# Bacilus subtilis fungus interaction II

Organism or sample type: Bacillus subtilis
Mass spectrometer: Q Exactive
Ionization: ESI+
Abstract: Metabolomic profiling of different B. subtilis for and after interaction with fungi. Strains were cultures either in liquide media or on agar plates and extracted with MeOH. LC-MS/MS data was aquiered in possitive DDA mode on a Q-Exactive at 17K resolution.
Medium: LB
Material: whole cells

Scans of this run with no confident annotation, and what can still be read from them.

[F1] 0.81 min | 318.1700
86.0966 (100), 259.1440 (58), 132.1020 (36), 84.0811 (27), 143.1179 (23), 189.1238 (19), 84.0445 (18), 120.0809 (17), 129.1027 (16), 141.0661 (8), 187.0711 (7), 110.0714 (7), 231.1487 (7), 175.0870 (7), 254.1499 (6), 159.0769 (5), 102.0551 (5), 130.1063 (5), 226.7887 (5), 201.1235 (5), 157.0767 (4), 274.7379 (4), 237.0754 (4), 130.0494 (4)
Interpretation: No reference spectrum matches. No formula scored well. Fragments with one fitting formula: 120.0809 C8H10N+, 102.0551 C4H8NO2+, 86.0966 C5H12N+, 84.0811 C5H10N+, 84.0445 C4H6NO+. Often a marker: 120.0809 (phenylalanine immonium), 86.0966 (leucine or isoleucine immonium), 84.0811 (lysine or pipecolate immonium); isomers are possible.

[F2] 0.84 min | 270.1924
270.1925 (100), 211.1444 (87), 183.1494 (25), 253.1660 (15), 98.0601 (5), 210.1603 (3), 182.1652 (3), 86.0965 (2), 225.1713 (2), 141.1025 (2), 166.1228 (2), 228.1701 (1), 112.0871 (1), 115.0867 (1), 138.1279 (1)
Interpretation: [M+H]+ of C12H23N5O2; a weak lead is cyclo(L-Leu-Arg), CC(C)CC1NC(=O)C(CCCNC(=N)N)NC1=O or something close to it. Class: Carboxylic acids and derivatives. Confidence 0.51.
Structure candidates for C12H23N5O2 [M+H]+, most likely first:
  0.36 cyclo(L-Leu-Arg), CC(C)CC1NC(=O)C(CCCNC(=N)N)NC1=O
  0.08 CCC(C)C1NC(=O)C(CCCNC(=N)N)NC1=O (in silico)
  0.56 something else
Fragment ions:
  270.1925 = C12H24N5O2+ precursor
  253.1660 = C12H21N4O2+ (loss of NH3)
  211.1444 = C11H19N2O2+ (loss of CH5N3)
  183.1494 = C10H19N2O+ (loss of C2H5N3O)
  98.0601 = C5H8NO+

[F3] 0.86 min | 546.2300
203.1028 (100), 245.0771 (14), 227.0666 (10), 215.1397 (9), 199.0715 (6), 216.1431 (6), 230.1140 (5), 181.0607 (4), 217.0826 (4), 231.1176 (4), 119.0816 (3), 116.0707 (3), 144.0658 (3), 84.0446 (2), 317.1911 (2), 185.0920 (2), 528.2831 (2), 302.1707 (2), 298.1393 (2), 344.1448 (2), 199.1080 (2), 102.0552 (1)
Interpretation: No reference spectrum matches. Tentative formulas, best first: C23H36N3O12+ 0.11.

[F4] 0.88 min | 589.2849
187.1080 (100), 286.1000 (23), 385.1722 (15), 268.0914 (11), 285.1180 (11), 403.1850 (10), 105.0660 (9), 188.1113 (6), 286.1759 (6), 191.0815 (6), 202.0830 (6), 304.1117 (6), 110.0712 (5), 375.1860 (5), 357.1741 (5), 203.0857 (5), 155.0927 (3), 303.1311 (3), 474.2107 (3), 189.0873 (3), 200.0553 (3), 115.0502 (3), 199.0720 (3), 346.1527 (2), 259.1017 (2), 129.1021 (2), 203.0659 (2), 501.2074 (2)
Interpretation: C24H41N6O11+; most likely C24H40N6O11 as [M+H]+. No structure assigned. A better scan would help confirm this. Confidence 0.84.
Fragment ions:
  286.1759 = C13H24N3O4+
  286.1000 = C6H16N5O8+
  203.0857 = C16H11+
  202.0830 = C7H12N3O4+
  191.0815 = C10H11N2O2+
  187.1080 = C8H15N2O3+
  110.0712 = C5H8N3+
  105.0660 = C3H9N2O2+

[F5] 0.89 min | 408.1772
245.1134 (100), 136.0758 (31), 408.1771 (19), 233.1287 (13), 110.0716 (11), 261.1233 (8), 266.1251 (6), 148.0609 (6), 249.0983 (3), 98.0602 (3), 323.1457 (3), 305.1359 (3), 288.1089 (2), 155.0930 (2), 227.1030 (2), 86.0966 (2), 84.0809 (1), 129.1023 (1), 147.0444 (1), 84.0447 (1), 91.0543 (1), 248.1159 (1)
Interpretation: [M+H]+ of C19H25N3O7; probably Tyr-Pro-Glu, NC(Cc1ccc(O)cc1)C(=O)N1CCCC1C(=O)NC(CCC(=O)O)C(=O)O or a near isomer. Class: Polypeptides. Confidence 0.76.
Structure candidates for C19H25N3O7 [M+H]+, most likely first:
  0.76 Tyr-Pro-Glu, NC(Cc1ccc(O)cc1)C(=O)N1CCCC1C(=O)NC(CCC(=O)O)C(=O)O
  0.24 something else
Fragment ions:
  408.1771 = C19H26N3O7+ precursor
  266.1251 = C10H20NO7+
  261.1233 = C14H17N2O3+
  245.1134 = C10H17N2O5+
  233.1287 = C13H17N2O2+
  148.0609 = C5H10NO4+
  136.0758 = C8H10NO+
  110.0716 = C5H8N3+

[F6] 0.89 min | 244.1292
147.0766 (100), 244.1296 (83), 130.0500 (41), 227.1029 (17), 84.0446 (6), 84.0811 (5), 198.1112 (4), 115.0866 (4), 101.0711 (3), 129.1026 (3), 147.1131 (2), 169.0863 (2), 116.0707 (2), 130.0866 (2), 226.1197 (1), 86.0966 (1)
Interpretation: [M+H]+ of C10H17N3O4; a weak lead is Pro-Gln, NC(=O)CCC(NC(=O)C1CCCN1)C(=O)O or something close to it. Class: Carboxylic acids and derivatives. Confidence 0.67.
Structure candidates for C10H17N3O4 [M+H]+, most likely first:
  0.67 Pro-Gln, NC(=O)CCC(NC(=O)C1CCCN1)C(=O)O
  0.33 something else
Fragment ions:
  244.1296 = C10H18N3O4+ precursor
  227.1029 = C10H15N2O4+ (loss of NH3)
  147.0766 = C5H11N2O3+ (loss of C5H7NO)
  130.0500 = C5H8NO3+
  84.0811 = C5H10N+
  84.0446 = C4H6NO+

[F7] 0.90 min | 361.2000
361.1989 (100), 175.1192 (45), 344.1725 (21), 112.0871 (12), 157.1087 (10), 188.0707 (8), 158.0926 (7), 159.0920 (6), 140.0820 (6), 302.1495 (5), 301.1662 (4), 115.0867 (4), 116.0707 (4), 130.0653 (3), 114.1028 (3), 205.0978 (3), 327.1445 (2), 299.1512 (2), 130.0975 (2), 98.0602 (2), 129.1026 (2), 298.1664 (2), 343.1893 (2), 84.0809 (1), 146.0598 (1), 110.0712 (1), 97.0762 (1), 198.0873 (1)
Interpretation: [M+H]+ of C17H24N6O3; a weak lead is N=C(N)NCCCC(N)C(=O)NC(Cc1c[nH]c2ccccc12)C(=O)O or something close to it. Class: Carboxylic acids and derivatives. Confidence 0.57.
Structure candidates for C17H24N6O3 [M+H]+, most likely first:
  0.57 N=C(N)NCCCC(N)C(=O)NC(Cc1c[nH]c2ccccc12)C(=O)O
  0.05 NC(N)=NCCCC(N)C(=O)OC(=O)C(N)Cc1c[nH]c2ccccc12
  0.38 something else
Fragment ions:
  361.1989 = C17H25N6O3+ precursor
  344.1725 = C17H22N5O3+ (loss of NH3)
  302.1495 = C16H20N3O3+ (loss of CH5N3)
  301.1662 = C16H21N4O2+ (loss of CH4N2O)
  299.1512 = C16H19N4O2+ (loss of CH6N2O)
  205.0978 = C11H13N2O2+
  188.0707 = C11H10NO2+
  175.1192 = C6H15N4O2+
  159.0920 = C10H11N2+
  158.0926 = C6H12N3O2+
  157.1087 = C6H13N4O+
  140.0820 = C6H10N3O+
  130.0975 = C5H12N3O+
  130.0653 = C9H8N+
  116.0707 = C5H10NO2+
  115.0867 = C5H11N2O+
  114.1028 = C5H12N3+
  112.0871 = C5H10N3+
  98.0602 = C5H8NO+

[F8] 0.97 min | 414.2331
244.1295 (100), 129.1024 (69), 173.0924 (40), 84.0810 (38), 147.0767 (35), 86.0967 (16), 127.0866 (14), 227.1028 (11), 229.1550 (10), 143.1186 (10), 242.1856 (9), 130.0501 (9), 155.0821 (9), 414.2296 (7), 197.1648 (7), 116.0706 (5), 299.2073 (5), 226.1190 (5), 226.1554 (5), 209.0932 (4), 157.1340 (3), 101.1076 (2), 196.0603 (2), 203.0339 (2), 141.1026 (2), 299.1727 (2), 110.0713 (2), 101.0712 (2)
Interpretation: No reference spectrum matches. No formula scored well. Fragments with one fitting formula: 143.1186 C7H15N2O+, 130.0501 C5H8NO3+, 116.0706 C5H10NO2+, 86.0967 C5H12N+, 84.0810 C5H10N+. Often a marker: 86.0967 (leucine or isoleucine immonium), 84.0810 (lysine or pipecolate immonium); isomers are possible.

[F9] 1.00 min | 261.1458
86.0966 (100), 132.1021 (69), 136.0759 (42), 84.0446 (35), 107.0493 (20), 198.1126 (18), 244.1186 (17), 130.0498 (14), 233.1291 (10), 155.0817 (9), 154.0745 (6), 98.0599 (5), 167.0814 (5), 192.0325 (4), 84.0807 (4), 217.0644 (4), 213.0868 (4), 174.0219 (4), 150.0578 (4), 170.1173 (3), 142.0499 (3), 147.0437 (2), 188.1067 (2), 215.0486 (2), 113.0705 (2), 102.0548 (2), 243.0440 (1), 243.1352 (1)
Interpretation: [M+H]+ of C11H20N2O5; a weak lead is gamma-Glutamylleucine, CC(C)CC(NC(=O)CCC(N)C(=O)O)C(=O)O or something close to it. Confidence 0.55.
Structure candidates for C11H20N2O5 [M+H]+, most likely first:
  0.55 gamma-Glutamylleucine, CC(C)CC(NC(=O)CCC(N)C(=O)O)C(=O)O
  0.15 gamma-Glu-Ile, CCC(C)C(NC(=O)CCC(N)C(=O)O)C(=O)O
  0.08 2-[[(4S)-4-amino-4-carboxybutanoyl]amino]hexanoic acid, CCCCC(NC(=O)CCC(N)C(=O)O)C(=O)O
  0.22 something else
Fragment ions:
  244.1186 = C11H18NO5+ (loss of NH3)
  198.1126 = C10H16NO3+ (loss of CH5NO2)
  167.0814 = C8H11N2O2+ (loss of C3H10O3)
  155.0817 = C7H11N2O2+
  136.0759 = C8H10NO+
  132.1021 = C6H14NO2+
  130.0498 = C5H8NO3+
  107.0493 = C7H7O+
  98.0599 = C5H8NO+
  86.0966 = C5H12N+
  84.0807 = C5H10N+
  84.0446 = C4H6NO+

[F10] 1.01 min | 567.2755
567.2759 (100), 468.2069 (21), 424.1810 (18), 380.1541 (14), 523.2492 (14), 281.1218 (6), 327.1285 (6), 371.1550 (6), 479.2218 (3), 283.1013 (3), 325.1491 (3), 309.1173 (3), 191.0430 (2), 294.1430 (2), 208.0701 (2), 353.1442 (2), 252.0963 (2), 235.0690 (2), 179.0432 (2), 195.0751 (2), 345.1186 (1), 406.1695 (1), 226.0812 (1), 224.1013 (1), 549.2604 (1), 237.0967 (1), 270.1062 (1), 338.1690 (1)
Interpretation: C23H40N6NaO9+; most likely C23H40N6O9 as [M+Na]+. No structure assigned. Confidence 0.83.
Structure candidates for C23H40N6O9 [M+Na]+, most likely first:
  0.18 CC(C)C(NC(=O)C1CCCN1C(=O)C(NC(=O)C(CCC(N)=O)NC(=O)C(N)C(C)O)C(C)O)C(=O)O (in silico)
  0.82 something else
Fragment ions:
  567.2759 = C23H40N6NaO9+ precursor
  479.2218 = C19H32N6NaO7+ (loss of C4H8O2)
  406.1695 = C16H25N5NaO6+
  380.1541 = C14H23N5NaO6+
  252.0963 = C9H15N3NaO4+
  208.0701 = C7H11N3NaO3+
  191.0430 = C7H8N2NaO3+
  179.0432 = C6H8N2NaO3+

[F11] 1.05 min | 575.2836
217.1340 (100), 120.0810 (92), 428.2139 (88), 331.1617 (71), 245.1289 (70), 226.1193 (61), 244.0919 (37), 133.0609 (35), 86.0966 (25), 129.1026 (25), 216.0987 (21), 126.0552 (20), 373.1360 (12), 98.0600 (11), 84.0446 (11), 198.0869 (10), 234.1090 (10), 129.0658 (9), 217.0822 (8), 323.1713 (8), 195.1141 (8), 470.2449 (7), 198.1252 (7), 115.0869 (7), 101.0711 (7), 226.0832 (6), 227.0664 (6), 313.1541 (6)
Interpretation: [M+H]+ of C27H38N6O8; probably NC(=O)CCC(NC(=O)C1CCCN1C(=O)C1CCCN1C(=O)C(N)Cc1ccccc1)C(=O)NC(CO)C(=O)O or a near isomer. A better scan would help confirm this. Confidence 0.72.
Structure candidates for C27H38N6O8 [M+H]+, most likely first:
  0.72 NC(=O)CCC(NC(=O)C1CCCN1C(=O)C1CCCN1C(=O)C(N)Cc1ccccc1)C(=O)NC(CO)C(=O)O
  0.28 something else
Fragment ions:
  428.2139 = C18H30N5O7+
  373.1360 = C14H21N4O8+
  331.1617 = C13H23N4O6+
  313.1541 = C18H21N2O3+
  245.1289 = C14H17N2O2+
  234.1090 = C8H16N3O5+
  226.1193 = C10H16N3O3+
  226.0832 = C9H12N3O4+
  217.1340 = C13H17N2O+
  216.0987 = C8H14N3O4+
  198.0869 = C8H12N3O3+
  195.1141 = C10H15N2O2+
  133.0609 = C4H9N2O3+
  129.1026 = C6H13N2O+
  129.0658 = C5H9N2O2+
  126.0552 = C6H8NO2+
  120.0810 = C8H10N+
  115.0869 = C5H11N2O+
  101.0711 = C4H9N2O+
  98.0600 = C5H8NO+
  86.0966 = C5H12N+
  84.0446 = C4H6NO+

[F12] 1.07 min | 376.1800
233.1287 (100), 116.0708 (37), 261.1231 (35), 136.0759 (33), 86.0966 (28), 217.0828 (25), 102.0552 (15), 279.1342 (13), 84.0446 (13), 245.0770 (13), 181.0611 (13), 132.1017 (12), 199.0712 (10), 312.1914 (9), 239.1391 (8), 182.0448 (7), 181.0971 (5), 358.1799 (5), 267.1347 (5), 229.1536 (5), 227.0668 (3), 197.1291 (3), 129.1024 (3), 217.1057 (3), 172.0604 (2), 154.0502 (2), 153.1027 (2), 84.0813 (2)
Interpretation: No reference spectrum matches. No formula scored well. Fragments with one fitting formula: 116.0708 C5H10NO2+, 102.0552 C4H8NO2+, 86.0966 C5H12N+, 84.0446 C4H6NO+. Often a marker: 86.0966 (leucine or isoleucine immonium); isomers are possible.

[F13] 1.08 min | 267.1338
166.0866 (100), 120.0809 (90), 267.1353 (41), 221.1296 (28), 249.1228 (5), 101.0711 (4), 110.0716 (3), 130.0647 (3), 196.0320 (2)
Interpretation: [M+H]+ of C13H18N2O4; probably H-Thr-Phe-OH, CC(O)C(N)C(=O)NC(Cc1ccccc1)C(=O)O or a near isomer. Class: Carboxylic acids and derivatives. Confidence 0.85.
Structure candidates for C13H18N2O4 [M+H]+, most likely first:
  0.85 H-Thr-Phe-OH, CC(O)C(N)C(=O)NC(Cc1ccccc1)C(=O)O
  0.15 something else
Fragment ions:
  267.1353 = C13H19N2O4+ precursor
  249.1228 = C13H17N2O3+ (loss of H2O)
  221.1296 = C12H17N2O2+ (loss of CH2O2)
  166.0866 = C9H12NO2+
  120.0809 = C8H10N+
  101.0711 = C4H9N2O+

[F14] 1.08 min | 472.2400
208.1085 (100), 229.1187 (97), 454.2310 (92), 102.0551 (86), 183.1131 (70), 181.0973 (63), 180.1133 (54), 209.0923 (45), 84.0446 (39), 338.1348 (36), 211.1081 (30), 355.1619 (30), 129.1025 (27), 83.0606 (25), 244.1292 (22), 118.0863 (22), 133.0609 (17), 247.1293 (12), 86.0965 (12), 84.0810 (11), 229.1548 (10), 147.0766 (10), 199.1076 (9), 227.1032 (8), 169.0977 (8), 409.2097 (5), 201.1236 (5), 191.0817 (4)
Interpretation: C20H34N5O8+; most likely C20H33N5O8 as [M+H]+. No structure assigned. Confidence 0.72.
Structure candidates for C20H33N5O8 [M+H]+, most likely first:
  0.13 CC(C)C(NC(=O)C(CCC(=O)O)NC(=O)C1CCCN1C(=O)C(N)CCC(N)=O)C(=O)O (in silico)
  0.03 CC(C)C(NC(=O)C(CCC(=O)O)NC(=O)C(CCC(N)=O)NC(=O)C1CCCN1)C(=O)O (in silico)
  0.84 something else
Fragment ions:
  454.2310 = C20H32N5O7+ (loss of H2O)
  409.2097 = C19H29N4O6+ (loss of CH5NO2)
  355.1619 = C15H23N4O6+
  338.1348 = C15H20N3O6+
  247.1293 = C10H19N2O5+
  244.1292 = C10H18N3O4+
  229.1548 = C11H21N2O3+
  229.1187 = C10H17N2O4+
  227.1032 = C10H15N2O4+
  211.1081 = C10H15N2O3+
  209.0923 = C10H13N2O3+
  208.1085 = C10H14N3O2+
  201.1236 = C9H17N2O3+
  199.1076 = C9H15N2O3+
  191.0817 = C10H11N2O2+
  183.1131 = C9H15N2O2+
  181.0973 = C9H13N2O2+
  180.1133 = C9H14N3O+
  169.0977 = C8H13N2O2+
  147.0766 = C5H11N2O3+
  133.0609 = C4H9N2O3+
  129.1025 = C6H13N2O+
  118.0863 = C5H12NO2+
  102.0551 = C4H8NO2+
  86.0965 = C5H12N+
  84.0810 = C5H10N+
  84.0446 = C4H6NO+
  83.0606 = C4H7N2+

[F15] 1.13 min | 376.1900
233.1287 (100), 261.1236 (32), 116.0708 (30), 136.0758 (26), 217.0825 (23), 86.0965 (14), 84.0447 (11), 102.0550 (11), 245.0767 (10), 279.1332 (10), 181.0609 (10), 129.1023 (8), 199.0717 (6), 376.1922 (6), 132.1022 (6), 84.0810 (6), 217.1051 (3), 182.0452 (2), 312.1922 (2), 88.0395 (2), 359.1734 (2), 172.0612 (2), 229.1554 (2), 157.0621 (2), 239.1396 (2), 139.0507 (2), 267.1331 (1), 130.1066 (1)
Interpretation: [M+H]+ of C19H25N3O5; a weak lead is Pro-Tyr-Pro, O=C(NC(Cc1ccc(O)cc1)C(=O)N1CCCC1C(=O)O)C1CCCN1 or something close to it. Confidence 0.68.
Structure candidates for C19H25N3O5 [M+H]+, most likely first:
  0.68 Pro-Tyr-Pro, O=C(NC(Cc1ccc(O)cc1)C(=O)N1CCCC1C(=O)O)C1CCCN1
  0.32 something else
Fragment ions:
  279.1332 = C14H19N2O4+ (loss of C5H7NO)
  261.1236 = C14H17N2O3+
  233.1287 = C13H17N2O2+
  217.0825 = C8H13N2O5+
  199.0717 = C8H11N2O4+
  181.0609 = C8H9N2O3+
  136.0758 = C8H10NO+
  132.1022 = C6H14NO2+
  129.1023 = C6H13N2O+
  116.0708 = C5H10NO2+
  102.0550 = C4H8NO2+
  86.0965 = C5H12N+
  84.0810 = C5H10N+
  84.0447 = C4H6NO+

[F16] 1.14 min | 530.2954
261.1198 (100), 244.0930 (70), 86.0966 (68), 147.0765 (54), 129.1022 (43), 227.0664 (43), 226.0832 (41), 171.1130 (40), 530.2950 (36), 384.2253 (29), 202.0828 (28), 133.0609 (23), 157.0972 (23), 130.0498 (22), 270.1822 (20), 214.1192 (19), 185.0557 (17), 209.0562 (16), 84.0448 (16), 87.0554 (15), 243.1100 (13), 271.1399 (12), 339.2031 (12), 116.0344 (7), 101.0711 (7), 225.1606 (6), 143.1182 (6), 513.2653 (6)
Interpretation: C22H40N7O8+; most likely C22H39N7O8 as [M+H]+. No structure assigned. Class: Polypeptides. A better scan would help confirm this. Confidence 0.87.
Fragment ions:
  530.2950 = C22H40N7O8+ precursor
  513.2653 = C22H37N6O8+ (loss of NH3)
  384.2253 = C17H30N5O5+
  270.1822 = C13H24N3O3+
  261.1198 = C9H17N4O5+
  243.1100 = C9H15N4O4+
  225.1606 = C12H21N2O2+
  214.1192 = C9H16N3O3+
  185.0557 = C7H9N2O4+
  171.1130 = C8H15N2O2+
  157.0972 = C7H13N2O2+
  147.0765 = C5H11N2O3+
  143.1182 = C7H15N2O+
  133.0609 = C4H9N2O3+
  130.0498 = C5H8NO3+
  129.1022 = C6H13N2O+
  116.0344 = C4H6NO3+
  101.0711 = C4H9N2O+
  87.0554 = C3H7N2O+
  86.0966 = C5H12N+
  84.0448 = C4H6NO+

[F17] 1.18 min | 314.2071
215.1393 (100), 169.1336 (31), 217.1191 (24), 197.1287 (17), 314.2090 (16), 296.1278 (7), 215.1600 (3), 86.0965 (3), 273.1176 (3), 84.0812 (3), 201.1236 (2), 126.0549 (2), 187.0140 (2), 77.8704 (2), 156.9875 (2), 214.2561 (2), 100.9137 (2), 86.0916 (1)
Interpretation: [M+H]+ of C15H27N3O4; a weak lead is Val-Pro-Val, CC(C)C(N)C(=O)N1CCCC1C(=O)NC(C(=O)O)C(C)C or something close to it. Confidence 0.68.
Structure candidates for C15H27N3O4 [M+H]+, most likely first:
  0.68 Val-Pro-Val, CC(C)C(N)C(=O)N1CCCC1C(=O)NC(C(=O)O)C(C)C
  0.32 something else
Fragment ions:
  314.2090 = C15H28N3O4+ precursor
  217.1191 = C9H17N2O4+ (loss of C6H11N)
  215.1393 = C10H19N2O3+ (loss of C5H9NO)
  197.1287 = C10H17N2O2+
  169.1336 = C9H17N2O+

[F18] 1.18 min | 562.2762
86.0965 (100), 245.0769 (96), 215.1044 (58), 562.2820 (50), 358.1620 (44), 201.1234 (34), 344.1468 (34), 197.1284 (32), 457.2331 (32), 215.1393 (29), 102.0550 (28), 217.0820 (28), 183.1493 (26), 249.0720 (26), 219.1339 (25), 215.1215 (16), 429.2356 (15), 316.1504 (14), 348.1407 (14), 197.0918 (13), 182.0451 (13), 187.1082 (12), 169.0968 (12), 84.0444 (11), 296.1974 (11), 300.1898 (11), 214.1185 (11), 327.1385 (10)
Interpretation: C23H40N5O11+; most likely C23H39N5O11 as [M+H]+. No structure assigned. Confidence 0.89.
Fragment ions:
  358.1620 = C15H24N3O7+
  348.1407 = C13H22N3O8+
  344.1468 = C14H22N3O7+
  316.1504 = C13H22N3O6+
  300.1898 = C9H26N5O6+
  296.1974 = C15H26N3O3+
  249.0720 = C8H13N2O7+
  245.0769 = C9H13N2O6+
  219.1339 = C9H19N2O4+
  217.0820 = C8H13N2O5+
  215.1393 = C10H19N2O3+
  215.1044 = C12H13N3O+•
  214.1185 = C9H16N3O3+
  201.1234 = C9H17N2O3+
  197.1284 = C10H17N2O2+
  197.0918 = C9H13N2O3+
  187.1082 = C8H15N2O3+
  183.1493 = C10H19N2O+
  182.0451 = C8H8NO4+
  169.0968 = C8H13N2O2+
  102.0550 = C4H8NO2+
  86.0965 = C5H12N+
  84.0444 = C4H6NO+

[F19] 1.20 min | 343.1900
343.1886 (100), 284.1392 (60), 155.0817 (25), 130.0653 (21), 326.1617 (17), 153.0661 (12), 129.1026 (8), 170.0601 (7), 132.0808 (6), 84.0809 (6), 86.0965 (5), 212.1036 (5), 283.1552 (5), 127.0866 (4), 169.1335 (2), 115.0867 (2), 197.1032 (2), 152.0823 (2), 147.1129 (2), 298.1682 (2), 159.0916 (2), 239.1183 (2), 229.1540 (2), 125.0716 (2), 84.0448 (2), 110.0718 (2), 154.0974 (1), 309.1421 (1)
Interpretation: [M+H]+ of C17H22N6O2; a weak lead is NC(N)=NCCCC1NC(=O)C(Cc2c[nH]c3ccccc23)NC1=O or something close to it. Class: Indoles and derivatives. Confidence 0.54.
Structure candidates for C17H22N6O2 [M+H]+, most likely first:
  0.54 NC(N)=NCCCC1NC(=O)C(Cc2c[nH]c3ccccc23)NC1=O
  0.46 something else
Fragment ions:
  343.1886 = C17H23N6O2+ precursor
  326.1617 = C17H20N5O2+ (loss of NH3)
  284.1392 = C16H18N3O2+ (loss of CH5N3)
  283.1552 = C16H19N4O+ (loss of CH4N2O)
  170.0601 = C11H8NO+
  155.0817 = C7H11N2O2+
  153.0661 = C7H9N2O2+
  132.0808 = C9H10N+
  130.0653 = C9H8N+
  129.1026 = C6H13N2O+
  127.0866 = C6H11N2O+
  86.0965 = C5H12N+
  84.0809 = C5H10N+
